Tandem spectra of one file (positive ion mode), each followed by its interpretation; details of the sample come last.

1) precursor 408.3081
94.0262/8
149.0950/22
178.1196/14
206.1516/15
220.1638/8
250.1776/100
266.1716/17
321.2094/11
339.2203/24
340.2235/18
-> Tentative composition C22H43NNaO4+. Estimated probability 0.52. Elutes at 12.0 min.
Peak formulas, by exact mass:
- m/z 94.0262 C3H5NNaO+
- m/z 149.0950 C10H13O+
- m/z 178.1196 C9H17NNaO+
- m/z 206.1516 C11H21NNaO+
- m/z 250.1776 C13H25NNaO2+
- m/z 266.1716 C13H25NNaO3+

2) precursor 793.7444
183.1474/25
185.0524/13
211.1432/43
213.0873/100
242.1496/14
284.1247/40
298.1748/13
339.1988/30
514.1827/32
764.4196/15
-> No formula scored well. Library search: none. Elutes at 2.9 min.

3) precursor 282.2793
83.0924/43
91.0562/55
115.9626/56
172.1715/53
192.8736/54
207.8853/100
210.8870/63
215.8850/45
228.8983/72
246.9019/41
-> Tentative composition C18H36NO+. Some main peaks are unassigned, so the spectrum may be mixed. Elutes at 12.3 min.

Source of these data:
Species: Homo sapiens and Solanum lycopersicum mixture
Instrument: maXis
Preparation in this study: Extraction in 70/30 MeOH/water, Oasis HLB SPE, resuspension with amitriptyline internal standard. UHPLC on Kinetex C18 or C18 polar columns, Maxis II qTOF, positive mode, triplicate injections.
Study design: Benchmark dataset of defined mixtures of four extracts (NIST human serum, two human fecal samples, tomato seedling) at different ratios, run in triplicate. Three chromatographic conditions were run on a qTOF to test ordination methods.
Serum percent: 75
Extract: 70/30 methanol/water, SPE Oasis HLB
Material: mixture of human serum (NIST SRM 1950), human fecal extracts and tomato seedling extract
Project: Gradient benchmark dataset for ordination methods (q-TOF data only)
